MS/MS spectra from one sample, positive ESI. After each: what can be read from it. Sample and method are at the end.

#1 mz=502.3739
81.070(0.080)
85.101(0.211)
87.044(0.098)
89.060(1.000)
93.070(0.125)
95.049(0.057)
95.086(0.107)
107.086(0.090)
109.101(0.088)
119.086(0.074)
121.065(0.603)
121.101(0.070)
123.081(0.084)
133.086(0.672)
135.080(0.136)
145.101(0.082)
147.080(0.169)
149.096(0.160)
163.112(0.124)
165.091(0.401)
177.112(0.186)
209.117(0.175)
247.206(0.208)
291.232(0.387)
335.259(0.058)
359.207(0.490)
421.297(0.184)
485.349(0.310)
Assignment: [M+NH4]+ of C27H48O7; a weak lead is CCCCCCCCCc1ccc(OCCOCCOCCOCCOCCOCCO)cc1 or something close to it. Likely class: Benzene and substituted derivatives. RT = 636 s.
Chance of each structure for C27H48O7 [M+NH4]+: 0.21 CCCCCCC(C)(C)c1ccc(OCCOCCOCCOCCOCCOCCO)cc1; 0.14 CCCCCCCCCc1ccc(OCCOCCOCCOCCOCCOCCO)cc1; 0.65 something else
Fragment ions: 81.070 C6H9+; 85.101 C6H13+; 87.044 C4H7O2+; 93.070 C7H9+; 95.049 C6H7O+; 95.086 C7H11+; 107.086 C8H11+; 109.101 C8H13+; 119.086 C9H11+; 121.065 C8H9O+; 121.101 C9H13+; 123.081 C8H11O+; 135.080 C9H11O+; 145.101 C11H13+; 147.080 C10H11O+; 149.096 C10H13O+; 163.112 C11H15O+; 165.091 C10H13O2+; 209.117 C12H17O3+; 247.206 C17H27O+; 359.207 C18H31O7+ (loss of C9H21N); 485.349 C27H49O7+ (loss of NH3)

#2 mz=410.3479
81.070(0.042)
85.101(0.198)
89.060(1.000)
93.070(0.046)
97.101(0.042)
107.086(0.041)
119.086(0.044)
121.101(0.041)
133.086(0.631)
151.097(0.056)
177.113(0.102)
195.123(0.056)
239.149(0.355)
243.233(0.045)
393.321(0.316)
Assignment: [M+NH4]+ of C21H44O6; a weak lead is 2-[2-[2-[2-(2-undecoxyethoxy)ethoxy]ethoxy]ethoxy]ethanol, CCCCCCCCCCCOCCOCCOCCOCCOCCO or something close to it. Likely class: Organooxygen compounds. RT = 632 s.
Chance of each structure for C21H44O6 [M+NH4]+: 0.64 2-[2-[2-[2-(2-undecoxyethoxy)ethoxy]ethoxy]ethoxy]ethanol, CCCCCCCCCCCOCCOCCOCCOCCOCCO; 0.05 CC(C)CCCCCCCCOCCOCCOCCOCCOCCO; 0.31 something else
Fragment ions: 81.070 C6H9+; 85.101 C6H13+; 93.070 C7H9+; 97.101 C7H13+; 107.086 C8H11+; 119.086 C9H11+; 121.101 C9H13+; 151.097 C6H15O4+; 195.123 C8H19O5+; 239.149 C10H23O6+ (loss of C11H25N); 393.321 C21H45O6+ (loss of NH3)

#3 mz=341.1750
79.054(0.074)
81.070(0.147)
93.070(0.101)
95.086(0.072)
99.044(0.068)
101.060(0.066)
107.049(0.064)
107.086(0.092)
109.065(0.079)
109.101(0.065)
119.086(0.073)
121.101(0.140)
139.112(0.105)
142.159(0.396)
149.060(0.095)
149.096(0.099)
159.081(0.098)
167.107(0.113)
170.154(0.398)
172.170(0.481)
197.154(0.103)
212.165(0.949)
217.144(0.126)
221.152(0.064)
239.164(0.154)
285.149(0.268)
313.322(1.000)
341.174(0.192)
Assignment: Ion formula probably C21H25O4+. This ion alone may not settle the call. Much of the strong signal is not assigned to this ion. RT = 627 s

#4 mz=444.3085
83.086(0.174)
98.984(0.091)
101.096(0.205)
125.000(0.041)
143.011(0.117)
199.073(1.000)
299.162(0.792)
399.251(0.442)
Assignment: Likely formula C20H43O7P ([M+NH4]+, ion C20H47NO7P+). RT = 620 s.
Chance of each structure for C20H43O7P [M+NH4]+: 0.10 CCCCCCOCCOP(=O)(OCCOCCCC)OCCOCCCC (in silico); 0.90 something else
Fragment ions: 83.086 C6H11+; 98.984 H4O4P+; 101.096 C6H13O+; 125.000 C2H6O4P+; 143.011 C2H8O5P+; 199.073 C6H16O5P+; 299.162 C12H28O6P+ (loss of C8H19NO); 399.251 C18H40O7P+ (loss of C2H7N)

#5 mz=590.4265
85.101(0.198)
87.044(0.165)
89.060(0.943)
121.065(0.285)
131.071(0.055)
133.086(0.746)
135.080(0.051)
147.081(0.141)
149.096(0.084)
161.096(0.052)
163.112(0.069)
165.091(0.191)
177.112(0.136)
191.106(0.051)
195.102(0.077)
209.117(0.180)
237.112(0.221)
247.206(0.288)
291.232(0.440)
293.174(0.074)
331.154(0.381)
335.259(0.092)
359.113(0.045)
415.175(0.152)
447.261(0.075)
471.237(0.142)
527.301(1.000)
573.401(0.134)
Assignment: Composition C31H60NO9+; not identified further. RT = 633 s.
Fragment ions: 85.101 C6H13+; 87.044 C4H7O2+; 121.065 C8H9O+; 131.071 C6H11O3+; 135.080 C9H11O+; 147.081 C10H11O+; 149.096 C10H13O+; 161.096 C11H13O+; 163.112 C11H15O+; 165.091 C10H13O2+; 191.106 C12H15O2+; 195.102 C11H15O3+; 209.117 C12H17O3+; 237.112 C13H17O4+; 247.206 C17H27O+; 291.232 C19H31O2+; 293.174 C17H25O4+; 573.401 C31H57O9+ (loss of NH3)

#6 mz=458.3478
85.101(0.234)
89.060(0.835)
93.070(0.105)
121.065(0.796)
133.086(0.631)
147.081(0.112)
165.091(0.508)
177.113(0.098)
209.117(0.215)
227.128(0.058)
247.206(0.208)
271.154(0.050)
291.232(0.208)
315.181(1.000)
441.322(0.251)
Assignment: [M+NH4]+ of C25H44O6; a weak lead is CCCCCCCCCc1ccc(OCCOCCOCCOCCOCCO)cc1 or something close to it. Likely class: Benzene and substituted derivatives. RT = 636 s.
Chance of each structure for C25H44O6 [M+NH4]+: 0.28 CCCCCCC(C)(C)c1ccc(OCCOCCOCCOCCOCCO)cc1; 0.14 CCCCCCCCCc1ccc(OCCOCCOCCOCCOCCO)cc1; 0.58 something else
Fragment ions: 85.101 C6H13+; 93.070 C7H9+; 121.065 C8H9O+; 147.081 C10H11O+; 165.091 C10H13O2+; 209.117 C12H17O3+; 227.128 C12H19O4+; 247.206 C17H27O+; 271.154 C14H23O5+ (loss of C11H25NO); 315.181 C16H27O6+ (loss of C9H21N); 441.322 C25H45O6+ (loss of NH3)

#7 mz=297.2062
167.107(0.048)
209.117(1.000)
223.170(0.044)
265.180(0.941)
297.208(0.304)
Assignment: Likely formula C17H28O4 ([M+H]+, ion C17H29O4+). RT = 623 s.
Fragment ions: 167.107 C10H15O2+ (loss of C7H14O2); 209.117 C12H17O3+ (loss of C5H12O); 223.170 C14H23O2+ (loss of C3H6O2); 265.180 C16H25O3+ (loss of CH4O); 297.208 C17H29O4+ precursor

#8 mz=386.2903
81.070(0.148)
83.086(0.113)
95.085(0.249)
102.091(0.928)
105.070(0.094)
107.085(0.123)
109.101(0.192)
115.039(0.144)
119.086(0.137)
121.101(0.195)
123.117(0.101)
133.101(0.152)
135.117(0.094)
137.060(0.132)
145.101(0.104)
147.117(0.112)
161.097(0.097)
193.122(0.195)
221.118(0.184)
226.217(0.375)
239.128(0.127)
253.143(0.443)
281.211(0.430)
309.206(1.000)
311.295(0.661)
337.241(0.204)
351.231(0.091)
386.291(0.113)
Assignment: Ion formula probably C21H40NO5+. RT = 630 s.
Fragment ions: 81.070 C6H9+; 83.086 C6H11+; 95.085 C7H11+; 105.070 C8H9+; 107.085 C8H11+; 109.101 C8H13+; 115.039 C5H7O3+; 119.086 C9H11+; 121.101 C9H13+; 123.117 C9H15+; 133.101 C10H13+; 135.117 C10H15+; 137.060 C8H9O2+; 145.101 C11H13+; 147.117 C11H15+; 161.097 C11H13O+; 193.122 C12H17O2+ (loss of C9H23NO3); 226.217 C14H28NO+ (loss of C7H12O4); 281.211 C17H29O3+ (loss of C4H11NO2); 309.206 C18H29O4+ (loss of C3H11NO); 311.295 C20H39O2+ (loss of CHNO3); 386.291 C21H40NO5+ precursor

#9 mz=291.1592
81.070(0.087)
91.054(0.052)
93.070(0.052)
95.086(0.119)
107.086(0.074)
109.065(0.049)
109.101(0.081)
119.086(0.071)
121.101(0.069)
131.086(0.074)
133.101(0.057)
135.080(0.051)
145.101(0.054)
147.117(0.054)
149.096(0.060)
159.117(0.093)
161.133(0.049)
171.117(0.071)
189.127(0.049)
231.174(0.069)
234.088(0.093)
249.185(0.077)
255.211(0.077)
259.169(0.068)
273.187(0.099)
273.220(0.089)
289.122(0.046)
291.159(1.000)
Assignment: Likely formula C17H22O4 ([M+H]+, ion C17H23O4+). RT = 626 s.
Fragment ions: 81.070 C6H9+; 91.054 C7H7+; 93.070 C7H9+ (loss of C10H14O4); 95.086 C7H11+ (loss of C10H12O4); 107.086 C8H11+ (loss of C9H12O4); 109.065 C7H9O+ (loss of C10H14O3); 109.101 C8H13+ (loss of C9H10O4); 119.086 C9H11+ (loss of C8H12O4); 121.101 C9H13+ (loss of C8H10O4); 131.086 C10H11+ (loss of C7H12O4); 133.101 C10H13+ (loss of C7H10O4); 135.080 C9H11O+ (loss of C8H12O3); 145.101 C11H13+ (loss of C6H10O4); 147.117 C11H15+ (loss of C6H8O4); 149.096 C10H13O+ (loss of C7H10O3); 159.117 C12H15+ (loss of C5H8O4); 161.133 C12H17+ (loss of C5H6O4); 171.117 C13H15+ (loss of C4H8O4); 189.127 C13H17O+ (loss of C4H6O3); 234.088 C13H14O4+•; 291.159 C17H23O4+ precursor

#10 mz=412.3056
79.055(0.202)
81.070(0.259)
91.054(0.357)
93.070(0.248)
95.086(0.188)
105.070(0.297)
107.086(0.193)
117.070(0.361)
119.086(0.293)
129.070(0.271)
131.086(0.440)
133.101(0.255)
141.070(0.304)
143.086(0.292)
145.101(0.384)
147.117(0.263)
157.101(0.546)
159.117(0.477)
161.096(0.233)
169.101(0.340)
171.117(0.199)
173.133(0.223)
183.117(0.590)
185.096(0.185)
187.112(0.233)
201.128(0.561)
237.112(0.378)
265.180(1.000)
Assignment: Likely formula C23H38O5 ([M+NH4]+, ion C23H42NO5+). RT = 621 s.
Fragment ions: 79.055 C6H7+; 81.070 C6H9+; 91.054 C7H7+; 93.070 C7H9+; 95.086 C7H11+; 105.070 C8H9+; 107.086 C8H11+; 117.070 C9H9+; 119.086 C9H11+; 129.070 C10H9+; 131.086 C10H11+; 133.101 C10H13+; 141.070 C11H9+; 143.086 C11H11+; 145.101 C11H13+; 147.117 C11H15+; 157.101 C12H13+; 159.117 C12H15+; 161.096 C11H13O+; 169.101 C13H13+; 171.117 C13H15+; 173.133 C13H17+; 183.117 C14H15+; 185.096 C13H13O+; 187.112 C13H15O+; 201.128 C14H17O+; 265.180 C16H25O3+ (loss of C7H17NO2)

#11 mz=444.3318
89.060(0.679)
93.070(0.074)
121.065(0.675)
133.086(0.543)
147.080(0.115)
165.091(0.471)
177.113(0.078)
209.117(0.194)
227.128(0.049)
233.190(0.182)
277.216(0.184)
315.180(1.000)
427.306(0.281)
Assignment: [M+NH4]+ of C24H42O6, probably CC(C)(C)CC(C)(C)c1ccc(OCCOCCOCCOCCOCCO)cc1. RT = 617 s.
Chance of each structure for C24H42O6 [M+NH4]+: 0.77 CC(C)(C)CC(C)(C)c1ccc(OCCOCCOCCOCCOCCO)cc1; 0.23 something else
Fragment ions: 93.070 C7H9+; 121.065 C8H9O+; 147.080 C10H11O+; 165.091 C10H13O2+; 209.117 C12H17O3+; 227.128 C12H19O4+; 233.190 C16H25O+; 315.180 C16H27O6+ (loss of C8H19N); 427.306 C24H43O6+ (loss of NH3)

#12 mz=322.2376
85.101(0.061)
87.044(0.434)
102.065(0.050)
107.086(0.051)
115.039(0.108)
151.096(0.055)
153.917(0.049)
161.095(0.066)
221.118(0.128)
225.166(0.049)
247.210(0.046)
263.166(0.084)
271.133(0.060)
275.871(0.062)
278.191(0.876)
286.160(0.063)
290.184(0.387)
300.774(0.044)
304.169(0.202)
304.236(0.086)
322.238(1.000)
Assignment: Ion formula probably C19H32NO3+. This scan alone may not settle the call. RT = 616 s

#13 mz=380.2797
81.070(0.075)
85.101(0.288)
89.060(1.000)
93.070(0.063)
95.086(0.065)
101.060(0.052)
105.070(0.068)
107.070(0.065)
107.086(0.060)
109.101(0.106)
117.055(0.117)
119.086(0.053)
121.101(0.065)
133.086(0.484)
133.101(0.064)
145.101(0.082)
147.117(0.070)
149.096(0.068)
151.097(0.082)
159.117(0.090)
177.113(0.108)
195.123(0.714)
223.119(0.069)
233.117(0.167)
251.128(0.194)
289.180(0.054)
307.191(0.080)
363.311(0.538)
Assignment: Likely formula C22H34O4 ([M+NH4]+, ion C22H38NO4+). RT = 638 s.
Fragment ions: 81.070 C6H9+; 85.101 C6H13+; 93.070 C7H9+; 95.086 C7H11+; 101.060 C5H9O2+; 105.070 C8H9+; 107.070 C4H11O3+; 107.086 C8H11+; 109.101 C8H13+; 117.055 C5H9O3+; 119.086 C9H11+; 121.101 C9H13+; 133.101 C10H13+; 145.101 C11H13+; 147.117 C11H15+; 149.096 C10H13O+; 151.097 C6H15O4+; 159.117 C12H15+; 251.128 C14H19O4+ (loss of C8H19N); 307.191 C18H27O4+ (loss of C4H11N)

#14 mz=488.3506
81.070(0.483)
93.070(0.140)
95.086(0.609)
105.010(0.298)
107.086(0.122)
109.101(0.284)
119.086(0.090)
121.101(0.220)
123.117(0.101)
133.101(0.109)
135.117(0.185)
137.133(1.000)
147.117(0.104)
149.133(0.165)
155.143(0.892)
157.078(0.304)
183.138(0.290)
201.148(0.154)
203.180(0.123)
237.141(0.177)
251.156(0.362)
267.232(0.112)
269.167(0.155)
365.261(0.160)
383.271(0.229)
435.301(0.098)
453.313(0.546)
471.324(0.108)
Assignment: Formula candidates: C27H51ClNO4+ (96% of fragment height). Losses from the precursor: NH3 to 471.324, H2O + NH3 to 453.313. Fragments with one fitting formula: 155.143 C10H19O+, 149.133 C11H17+, 147.117 C11H15+, 137.133 C10H17+, 135.117 C10H15+, 133.101 C10H13+, 123.117 C9H15+, 121.101 C9H13+, 119.086 C9H11+, 109.101 C8H13+, 107.086 C8H11+, 95.086 C7H11+, 93.070 C7H9+, 81.070 C6H9+. RT = 640 s

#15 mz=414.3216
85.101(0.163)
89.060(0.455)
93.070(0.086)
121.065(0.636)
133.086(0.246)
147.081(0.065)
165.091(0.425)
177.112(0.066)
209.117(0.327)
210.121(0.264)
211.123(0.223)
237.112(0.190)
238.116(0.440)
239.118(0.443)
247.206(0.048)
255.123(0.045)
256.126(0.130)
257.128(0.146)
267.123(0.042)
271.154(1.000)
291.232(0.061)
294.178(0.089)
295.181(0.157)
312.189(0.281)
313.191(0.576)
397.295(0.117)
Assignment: Likely formula C23H40O5 ([M+NH4]+, ion C23H44NO5+). This scan alone may not settle the call. RT = 637 s.
Fragment ions: 85.101 C6H13+; 93.070 C7H9+; 121.065 C8H9O+; 147.081 C10H11O+; 165.091 C10H13O2+; 209.117 C12H17O3+; 271.154 C14H23O5+ (loss of C9H21N); 397.295 C23H41O5+ (loss of NH3)

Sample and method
Source given for the study: Ocean Environmental Samples
MS platform: Q Exactive
Sample: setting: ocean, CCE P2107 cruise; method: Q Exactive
Project: 220420 CCEP2107JA EnvMetabOrbi
Repository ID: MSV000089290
